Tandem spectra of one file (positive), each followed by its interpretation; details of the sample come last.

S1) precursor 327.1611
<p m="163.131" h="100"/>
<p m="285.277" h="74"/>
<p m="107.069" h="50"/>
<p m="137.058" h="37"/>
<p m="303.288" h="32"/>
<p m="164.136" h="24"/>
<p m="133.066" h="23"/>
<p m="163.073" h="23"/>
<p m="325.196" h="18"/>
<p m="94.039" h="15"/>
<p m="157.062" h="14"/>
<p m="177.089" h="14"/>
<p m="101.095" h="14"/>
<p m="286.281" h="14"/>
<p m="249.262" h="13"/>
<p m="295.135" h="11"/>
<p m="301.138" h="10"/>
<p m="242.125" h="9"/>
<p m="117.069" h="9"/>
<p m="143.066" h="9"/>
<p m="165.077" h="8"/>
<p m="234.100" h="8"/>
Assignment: Ion formula probably C20H23O4+. A better scan would help confirm this. Much of the strong signal is not assigned to this ion. Retention 3.0 min.

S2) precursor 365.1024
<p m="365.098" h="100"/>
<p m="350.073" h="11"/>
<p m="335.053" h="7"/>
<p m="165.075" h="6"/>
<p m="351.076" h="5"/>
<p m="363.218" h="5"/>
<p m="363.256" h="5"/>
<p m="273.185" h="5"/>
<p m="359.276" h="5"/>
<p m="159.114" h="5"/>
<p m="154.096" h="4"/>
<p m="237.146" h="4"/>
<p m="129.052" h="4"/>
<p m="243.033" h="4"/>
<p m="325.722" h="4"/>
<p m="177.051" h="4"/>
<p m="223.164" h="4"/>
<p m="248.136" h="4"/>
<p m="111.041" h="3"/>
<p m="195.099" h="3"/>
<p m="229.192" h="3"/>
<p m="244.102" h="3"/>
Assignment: Ion formula probably C19H18NaO6+. Retention 4.7 min.

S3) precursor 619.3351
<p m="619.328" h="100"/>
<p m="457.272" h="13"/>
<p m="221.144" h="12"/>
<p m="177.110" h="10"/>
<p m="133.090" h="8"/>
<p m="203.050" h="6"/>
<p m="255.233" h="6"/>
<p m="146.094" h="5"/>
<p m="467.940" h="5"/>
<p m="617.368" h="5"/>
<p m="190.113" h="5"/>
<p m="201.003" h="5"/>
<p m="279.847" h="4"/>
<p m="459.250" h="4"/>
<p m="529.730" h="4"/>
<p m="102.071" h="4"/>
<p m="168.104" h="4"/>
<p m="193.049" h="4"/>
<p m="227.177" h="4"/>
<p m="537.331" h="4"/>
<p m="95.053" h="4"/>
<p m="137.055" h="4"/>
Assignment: Ion formula probably C28H52NaO13+. Another ion of the same compound would help confirm this. Retention 4.4 min.

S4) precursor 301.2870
<p m="240.232" h="100"/> <C15H30NO+ (C2H7NO lost)>
<p m="301.285" h="24"/> <C17H37N2O2+ (precursor)>
<p m="241.234" h="18"/>
<p m="254.247" h="5"/> <C16H32NO+ (CH5NO lost)>
<p m="107.049" h="4"/>
<p m="183.066" h="4"/>
<p m="285.177" h="3"/>
<p m="278.123" h="2"/>
Assignment: C17H37N2O2+; most likely C17H36N2O2 as [M+H]+. No structure assigned. A better scan would help confirm this. (p = 0.73). Retention 4.6 min.
Chance of each structure for C17H36N2O2 [M+H]+: lauramidopropyl dimethylamine oxide, CCCCCCCCCCCC(=O)NCCC[N+](C)(C)[O-]: 0.36 | not listed: 0.64

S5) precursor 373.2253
<p m="211.168" h="100"/> <C13H23O2+ (C6H10O5 lost)>
<p m="193.156" h="57"/> <C13H21O+ (C6H12O6 lost)>
<p m="212.173" h="24"/>
<p m="135.114" h="22"/> <C10H15+>
<p m="109.100" h="16"/> <C8H13+>
<p m="175.147" h="15"/> <C13H19+ (C6H14O7 lost)>
<p m="95.086" h="12"/> <C7H11+>
<p m="107.088" h="12"/>
<p m="151.146" h="11"/> <C11H19+>
<p m="303.090" h="10"/>
<p m="110.101" h="10"/>
<p m="136.118" h="10"/>
<p m="137.094" h="10"/> <C9H13O+>
<p m="105.069" h="9"/> <C8H9+>
<p m="123.079" h="9"/> <C8H11O+>
<p m="120.088" h="7"/>
<p m="133.097" h="7"/>
<p m="137.129" h="7"/>
<p m="111.079" h="6"/> <C7H11O+>
<p m="334.090" h="6"/>
<p m="91.054" h="6"/> <C7H7+>
<p m="138.113" h="6"/>
Assignment: C19H33O7+; most likely C19H32O7 as [M+H]+. No structure assigned. Class: Fatty Acyls. (p = 0.80). Retention 3.1 min.

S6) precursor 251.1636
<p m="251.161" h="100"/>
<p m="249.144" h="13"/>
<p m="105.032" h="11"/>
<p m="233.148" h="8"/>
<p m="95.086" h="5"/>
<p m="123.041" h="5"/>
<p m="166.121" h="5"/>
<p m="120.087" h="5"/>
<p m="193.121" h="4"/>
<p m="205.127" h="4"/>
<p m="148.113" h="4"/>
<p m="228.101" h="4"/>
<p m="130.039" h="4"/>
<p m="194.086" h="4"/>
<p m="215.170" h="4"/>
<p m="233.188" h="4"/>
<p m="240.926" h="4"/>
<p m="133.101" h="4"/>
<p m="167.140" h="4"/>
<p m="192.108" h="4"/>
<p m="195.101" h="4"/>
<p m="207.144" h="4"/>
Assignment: Ion formula probably C15H23O3+. A better scan would help confirm this. Retention 3.9 min.

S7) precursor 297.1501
<p m="107.048" h="100"/> <C7H7O+ (C12H14O2 lost)>
<p m="257.245" h="30"/>
<p m="108.052" h="13"/>
<p m="133.063" h="12"/> <C9H9O+ (C10H12O2 lost)>
<p m="281.048" h="8"/>
<p m="251.107" h="7"/> <C17H15O2+ (C2H6O lost)>
<p m="275.258" h="7"/>
<p m="249.112" h="6"/>
<p m="107.008" h="6"/>
<p m="135.077" h="5"/>
<p m="205.090" h="5"/>
<p m="282.176" h="5"/>
<p m="257.074" h="5"/>
<p m="228.113" h="5"/>
<p m="277.211" h="5"/>
<p m="224.107" h="4"/>
<p m="277.185" h="4"/>
<p m="280.232" h="4"/>
<p m="181.030" h="4"/>
<p m="255.163" h="4"/>
<p m="147.113" h="4"/>
<p m="211.101" h="4"/>
Assignment: C19H21O3+; most likely C19H20O3 as [M+H]+. No structure assigned. (p = 0.82). Retention 4.4 min.
Chance of each structure for C19H20O3 [M+H]+: Platyphyllenone, O=C(C=CCCc1ccc(O)cc1)CCc1ccc(O)cc1: 0.21 | not listed: 0.79

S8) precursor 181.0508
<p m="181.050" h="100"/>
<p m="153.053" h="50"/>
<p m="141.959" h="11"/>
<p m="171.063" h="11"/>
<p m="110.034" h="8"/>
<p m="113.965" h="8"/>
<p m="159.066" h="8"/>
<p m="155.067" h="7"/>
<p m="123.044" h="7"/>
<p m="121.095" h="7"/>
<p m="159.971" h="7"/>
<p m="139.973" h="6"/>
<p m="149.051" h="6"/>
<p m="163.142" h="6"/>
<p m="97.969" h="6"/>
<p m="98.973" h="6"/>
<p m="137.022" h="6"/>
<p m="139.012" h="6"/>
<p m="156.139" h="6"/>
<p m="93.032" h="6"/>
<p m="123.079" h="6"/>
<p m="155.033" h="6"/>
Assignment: Ion formula probably C9H9O4+. A better scan would help confirm this. Retention 2.9 min.

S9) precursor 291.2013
<p m="273.188" h="100"/> <C15H29O2S+ (H2O lost)>
<p m="289.292" h="52"/>
<p m="274.189" h="29"/>
<p m="275.188" h="11"/>
<p m="245.193" h="10"/> <C14H29OS+ (CH2O2 lost)>
<p m="288.291" h="7"/>
<p m="111.119" h="5"/>
<p m="135.119" h="5"/>
<p m="123.081" h="5"/> <C8H11O+ (C7H20O2S lost)>
<p m="217.196" h="5"/> <C13H29S+ (C2H2O3 lost)>
<p m="247.199" h="5"/>
<p m="107.089" h="5"/>
<p m="109.101" h="5"/> <C8H13+ (C7H18O3S lost)>
<p m="164.146" h="5"/>
<p m="229.988" h="5"/>
<p m="246.201" h="5"/>
<p m="159.081" h="5"/>
<p m="185.086" h="5"/>
<p m="235.136" h="5"/> <C11H23O3S+ (C4H8 lost)>
<p m="141.090" h="4"/> <C8H13O2+ (C7H18OS lost)>
<p m="168.092" h="4"/>
<p m="210.896" h="4"/>
Assignment: Ion formula probably C15H31O3S+. A better scan would help confirm this. (p = 0.71). Retention 4.7 min.

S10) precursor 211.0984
<p m="149.059" h="100"/> <C9H9O2+ (C2H6O2 lost)>
<p m="105.033" h="35"/> <C7H5O+ (C4H10O3 lost)>
<p m="150.062" h="13"/>
<p m="106.037" h="3"/>
Assignment: Tentatively 2-(2-Hydroxyethoxy)ethyl benzoate, O=C(OCCOCCO)c1ccccc1 (C11H14O4, [M+H]+). (p = 0.57). Retention 3.3 min.
Chance of each structure for C11H14O4 [M+H]+: 2-(2-Hydroxyethoxy)ethyl benzoate, O=C(OCCOCCO)c1ccccc1: 0.57 | 2-(1-hydroxyethoxy)ethyl benzoate, CC(O)OCCOC(=O)c1ccccc1: 0.04 | not listed: 0.39

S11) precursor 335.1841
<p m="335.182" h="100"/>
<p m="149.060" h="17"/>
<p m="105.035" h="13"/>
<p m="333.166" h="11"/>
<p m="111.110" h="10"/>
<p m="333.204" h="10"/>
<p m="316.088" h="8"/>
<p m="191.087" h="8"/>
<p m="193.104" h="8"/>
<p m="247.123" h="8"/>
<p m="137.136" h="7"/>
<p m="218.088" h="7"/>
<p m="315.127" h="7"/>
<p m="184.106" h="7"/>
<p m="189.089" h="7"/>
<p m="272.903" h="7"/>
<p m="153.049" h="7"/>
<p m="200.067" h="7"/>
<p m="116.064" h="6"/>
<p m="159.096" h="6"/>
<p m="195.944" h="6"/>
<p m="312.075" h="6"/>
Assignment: Ion formula probably C17H28NaO5+. Another ion of the same compound would help confirm this. Retention 3.8 min.

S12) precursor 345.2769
<p m="226.216" h="100"/> <C14H28NO+ (C4H9NO3 lost)>
<p m="345.274" h="45"/> <C18H37N2O4+ (precursor)>
<p m="227.218" h="16"/>
<p m="163.073" h="6"/> <C10H11O2+ (C8H26N2O2 lost)>
<p m="228.225" h="3"/>
<p m="105.030" h="2"/>
Assignment: Tentatively CCCCCCCCCCCC(=O)NCCN(CCO)CC(=O)O or a related isomer (C18H36N2O4, [M+H]+). Class: Carboxylic acids and derivatives. (p = 0.67). Retention 4.5 min.
Chance of each structure for C18H36N2O4 [M+H]+: CCCCCCCCCCCC(=O)NCCN(CCO)CC(=O)O: 0.67 | not listed: 0.33

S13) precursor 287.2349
<p m="184.169" h="100"/> <C11H22NO+ (C4H9NO2 lost)>
<p m="185.175" h="15"/>
<p m="285.278" h="10"/>
<p m="287.233" h="7"/> <C15H31N2O3+ (precursor)>
<p m="258.093" h="6"/>
<p m="107.086" h="5"/> <C8H11+ (C7H20N2O3 lost)>
<p m="175.082" h="5"/>
<p m="201.186" h="5"/>
<p m="132.108" h="5"/>
<p m="195.099" h="5"/>
<p m="251.125" h="5"/>
<p m="125.097" h="4"/> <C8H13O+ (C7H18N2O2 lost)>
<p m="173.153" h="4"/> <C10H21O2+ (C5H10N2O lost)>
<p m="186.182" h="4"/>
<p m="109.099" h="4"/> <C8H13+ (C7H18N2O3 lost)>
<p m="115.078" h="4"/>
<p m="139.110" h="4"/> <C9H15O+ (C6H16N2O2 lost)>
<p m="141.090" h="4"/> <C8H13O2+ (C7H18N2O lost)>
<p m="98.062" h="4"/>
<p m="101.057" h="4"/>
<p m="265.259" h="4"/>
<p m="103.076" h="4"/>
Assignment: Ion formula probably C15H31N2O3+. A better scan would help confirm this. (p = 0.70). Retention 3.2 min.
Chance of each structure for C15H30N2O3 [M+H]+: carboxymethyl-dimethyl-[3-(octanoylamino)propyl]azanium, CCCCCCCC(=O)NCCC[N+](C)(C)CC(=O)[O-]: 0.29 | not listed: 0.71

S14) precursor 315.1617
<p m="149.059" h="100"/> <C9H9O2+ (C10H14O2 lost)>
<p m="279.137" h="90"/> <C19H19O2+ (2 H2O lost)>
<p m="211.075" h="30"/> <C14H11O2+ (C5H12O2 lost)>
<p m="297.147" h="28"/> <C19H21O3+ (H2O lost)>
<p m="105.034" h="26"/> <C7H5O+>
<p m="237.089" h="22"/> <C16H13O2+ (C3H10O2 lost)>
<p m="225.089" h="20"/> <C15H13O2+ (C4H10O2 lost)>
<p m="280.139" h="13"/>
<p m="265.177" h="13"/>
<p m="223.166" h="10"/>
<p m="97.065" h="9"/> <C6H9O+>
<p m="150.063" h="8"/>
<p m="192.102" h="8"/>
<p m="313.322" h="8"/>
<p m="177.124" h="8"/>
<p m="199.075" h="8"/> <C13H11O2+ (C6H12O2 lost)>
<p m="185.034" h="8"/>
<p m="197.061" h="8"/> <C13H9O2+ (C6H14O2 lost)>
<p m="306.146" h="8"/>
<p m="107.051" h="7"/>
<p m="147.117" h="7"/> <C11H15+ (C8H8O4 lost)>
<p m="155.063" h="7"/>
Assignment: Ion formula probably C19H23O4+. (p = 0.79). Retention 3.4 min.

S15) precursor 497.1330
<p m="181.048" h="100"/> <C9H9O4+>
<p m="325.089" h="32"/> <C15H17O8+ (C7H8O5 lost)>
<p m="343.098" h="31"/> <C15H19O9+ (C7H6O4 lost)>
<p m="199.058" h="15"/> <C9H11O5+>
<p m="182.052" h="14"/>
<p m="140.045" h="11"/>
<p m="344.107" h="10"/>
<p m="297.139" h="10"/>
<p m="337.116" h="10"/>
<p m="153.055" h="9"/> <C8H9O3+>
<p m="171.063" h="8"/> <C8H11O4+>
<p m="481.153" h="8"/>
<p m="110.039" h="7"/>
<p m="337.153" h="7"/>
<p m="138.132" h="6"/>
<p m="123.045" h="6"/> <C7H7O2+>
<p m="197.056" h="6"/>
<p m="261.718" h="6"/>
<p m="147.075" h="6"/>
<p m="157.081" h="6"/>
<p m="212.047" h="6"/>
<p m="495.090" h="6"/>
Assignment: Ion formula probably C22H25O13+. A better scan would help confirm this. (p = 0.73). Retention 2.9 min.

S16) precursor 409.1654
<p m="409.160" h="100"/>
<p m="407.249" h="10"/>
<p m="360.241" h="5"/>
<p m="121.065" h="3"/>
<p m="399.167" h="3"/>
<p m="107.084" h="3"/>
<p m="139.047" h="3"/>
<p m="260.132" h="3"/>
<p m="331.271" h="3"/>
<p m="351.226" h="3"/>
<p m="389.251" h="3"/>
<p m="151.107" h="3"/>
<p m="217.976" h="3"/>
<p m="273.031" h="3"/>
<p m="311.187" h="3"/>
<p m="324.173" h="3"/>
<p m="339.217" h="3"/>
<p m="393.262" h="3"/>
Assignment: Ion formula probably C22H26NaO6+. Another ion of the same compound would help confirm this. Retention 4.7 min.

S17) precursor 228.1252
<p m="149.059" h="100"/> <C9H9O2+ (piece *CCOC(=O)c1ccccc1)>
<p m="105.032" h="37"/> <C7H5O+ benzoyl>
<p m="150.063" h="26"/>
<p m="106.037" h="12"/>
<p m="211.097" h="11"/> <C11H15O4+ (NH3 lost)>
<p m="186.957" h="8"/>
<p m="105.071" h="7"/>
<p m="136.121" h="7"/>
<p m="184.143" h="7"/>
<p m="109.101" h="6"/> <C8H13+ (C3H5NO4 lost)>
<p m="203.051" h="6"/>
<p m="137.094" h="6"/> <C9H13O+ (C2H5NO3 lost)>
<p m="209.153" h="6"/>
<p m="97.101" h="6"/> <C7H13+ (C4H5NO4 lost)>
<p m="123.077" h="6"/>
<p m="187.118" h="6"/>
<p m="101.061" h="6"/> <C5H9O2+ (C6H9NO2 lost)>
<p m="165.991" h="6"/>
<p m="181.950" h="6"/>
<p m="149.095" h="5"/> <C10H13O+ (CH5NO3 lost)>
<p m="193.125" h="5"/>
Assignment: Likely 2-(2-Hydroxyethoxy)ethyl benzoate, O=C(OCCOCCO)c1ccccc1 (C11H14O4, [M+NH4]+). (p = 0.79). Retention 3.3 min.
Chance of each structure for C11H14O4 [M+NH4]+: 2-(2-Hydroxyethoxy)ethyl benzoate, O=C(OCCOCCO)c1ccccc1: 0.79 | not listed: 0.21

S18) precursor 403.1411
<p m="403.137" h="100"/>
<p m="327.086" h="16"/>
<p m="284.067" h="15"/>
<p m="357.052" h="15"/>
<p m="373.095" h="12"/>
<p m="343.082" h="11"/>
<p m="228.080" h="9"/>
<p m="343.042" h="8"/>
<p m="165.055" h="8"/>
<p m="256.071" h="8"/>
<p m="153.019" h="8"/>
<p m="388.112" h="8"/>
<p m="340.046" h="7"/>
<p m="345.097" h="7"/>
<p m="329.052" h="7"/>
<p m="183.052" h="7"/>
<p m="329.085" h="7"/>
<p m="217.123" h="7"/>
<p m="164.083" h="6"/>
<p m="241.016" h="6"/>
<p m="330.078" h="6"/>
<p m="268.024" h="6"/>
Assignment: Ion formula probably C21H23O8+. A better scan would help confirm this. Retention 4.3 min.

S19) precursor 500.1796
<p m="181.049" h="100"/> <C9H9O4+>
<p m="343.100" h="27"/> <C15H19O9+ (C7H11NO3 lost)>
<p m="325.090" h="16"/> <C15H17O8+ (C7H13NO4 lost)>
<p m="151.034" h="13"/>
<p m="182.050" h="11"/>
<p m="138.069" h="11"/>
<p m="223.150" h="10"/> <C17H19+>
<p m="351.062" h="9"/>
<p m="179.072" h="9"/>
<p m="179.106" h="9"/> <C11H15O2+>
<p m="401.119" h="9"/> <C21H21O8+ (CH9NO4 lost)>
<p m="127.039" h="8"/> <C6H7O3+>
<p m="181.076" h="8"/>
<p m="469.158" h="8"/>
<p m="201.070" h="8"/> <C16H9+>
<p m="289.146" h="8"/>
<p m="383.168" h="8"/> <C19H27O8+ (C3H3NO4 lost)>
<p m="484.281" h="8"/>
<p m="123.041" h="8"/> <C7H7O2+>
<p m="140.050" h="8"/>
<p m="199.090" h="8"/>
<p m="210.155" h="8"/>
Assignment: Ion formula probably C22H30NO12+. (p = 0.58). Retention 2.9 min.
Chance of each structure for C22H26O12 [M+NH4]+: 4-Hydroxy-2-methoxyphenol 1-O-(6-O-syringoyl)glucoside, COc1cc(O)ccc1OC1OC(COC(=O)c2cc(OC)c(O)c(OC)c2)C(O)C(O)C1O: 0.37 | COc1cc(OC2OC(COC(=O)c3cc(OC)c(O)c(OC)c3)C(O)C(O)C2O)ccc1O: 0.07 | COc1ccc(OC2OC(COC(=O)c3cc(OC)c(O)c(OC)c3)C(O)C(O)C2O)c(O)c1: 0.03 | not listed: 0.53

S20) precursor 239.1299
<p m="163.074" h="100"/> <C10H11O2+ (C3H8O2 lost)>
<p m="105.032" h="58"/> <C7H5O+ (C6H14O3 lost)>
<p m="164.079" h="17"/>
<p m="106.036" h="6"/>
<p m="156.959" h="5"/>
<p m="179.063" h="5"/>
<p m="223.161" h="5"/>
<p m="197.123" h="4"/>
<p m="139.017" h="4"/>
<p m="229.108" h="4"/>
<p m="149.829" h="4"/>
<p m="220.133" h="4"/>
<p m="109.101" h="3"/>
<p m="186.137" h="3"/>
<p m="212.113" h="3"/>
<p m="125.096" h="3"/>
<p m="165.077" h="3"/>
Assignment: Ion formula probably C13H19O4+. A better scan would help confirm this. (p = 0.64). Retention 3.9 min.
Chance of each structure for C13H18O4 [M+H]+: 1-(2-hydroxypropoxy)propan-2-yl benzoate, CC(O)COCC(C)OC(=O)c1ccccc1: 0.10 | 1-(1-hydroxypropan-2-yloxy)propan-2-yl benzoate, CC(CO)OCC(C)OC(=O)c1ccccc1: 0.05 | 2-(2-hydroxypropoxy)propyl benzoate, CC(O)COC(C)COC(=O)c1ccccc1: 0.05 | 3-(3-hydroxypropoxy)propyl benzoate, O=C(OCCCOCCCO)c1ccccc1: 0.03 | not listed: 0.77

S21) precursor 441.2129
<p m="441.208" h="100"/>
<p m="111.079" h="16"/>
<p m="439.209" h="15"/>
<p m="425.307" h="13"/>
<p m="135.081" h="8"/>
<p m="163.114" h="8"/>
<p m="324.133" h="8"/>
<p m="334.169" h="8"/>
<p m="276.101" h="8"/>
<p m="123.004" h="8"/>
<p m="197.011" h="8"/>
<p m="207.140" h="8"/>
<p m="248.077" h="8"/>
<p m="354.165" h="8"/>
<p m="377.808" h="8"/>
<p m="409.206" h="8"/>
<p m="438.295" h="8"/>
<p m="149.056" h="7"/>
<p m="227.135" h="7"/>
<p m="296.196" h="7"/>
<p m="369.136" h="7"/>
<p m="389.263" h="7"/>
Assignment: Ion formula probably C20H34NaO9+. Another ion of the same compound would help confirm this. Retention 4.0 min.

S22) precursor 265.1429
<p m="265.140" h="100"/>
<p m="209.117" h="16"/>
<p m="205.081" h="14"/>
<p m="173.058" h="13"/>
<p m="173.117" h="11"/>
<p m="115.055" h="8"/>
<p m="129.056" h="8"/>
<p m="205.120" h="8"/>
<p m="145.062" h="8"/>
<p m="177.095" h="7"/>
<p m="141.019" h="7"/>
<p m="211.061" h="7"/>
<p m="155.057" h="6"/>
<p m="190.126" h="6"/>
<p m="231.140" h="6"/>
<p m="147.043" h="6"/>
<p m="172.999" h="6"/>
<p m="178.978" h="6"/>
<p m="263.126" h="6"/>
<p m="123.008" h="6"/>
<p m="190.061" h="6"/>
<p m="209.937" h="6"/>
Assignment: Ion formula probably C15H21O4+. Retention 3.1 min.

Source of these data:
Source: Homo sapiens
Instrument: maXis
Material: skin swab
Data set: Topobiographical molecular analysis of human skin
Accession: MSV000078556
